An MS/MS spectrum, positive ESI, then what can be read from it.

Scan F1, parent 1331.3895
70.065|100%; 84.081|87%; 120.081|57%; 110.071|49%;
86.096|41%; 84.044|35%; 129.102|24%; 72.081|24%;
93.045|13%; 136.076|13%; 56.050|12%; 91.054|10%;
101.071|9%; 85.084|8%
Fragments with one fitting formula: 136.076 C8H10NO+, 129.102 C6H13N2O+, 120.081 C8H10N+, 110.071 C5H8N3+, 101.071 C4H9N2O+, 93.045 C5H5N2+, 91.054 C7H7+, 86.096 C5H12N+, 84.081 C5H10N+, 84.044 C4H6NO+, 72.081 C4H10N+, 70.065 C4H8N+, 56.050 C3H6N+. Commonly read as 120.081 (phenylalanine immonium), 110.071 (histidine immonium), 86.096 (leucine or isoleucine immonium), though other structures fit. Retention 5.4 min.

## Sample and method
Organism or sample type: Mus musculus
Instrument: Q Exactive
Material: blood serum
Extract: 70% methanol
Data set: BAAT knockout mouse metabolome
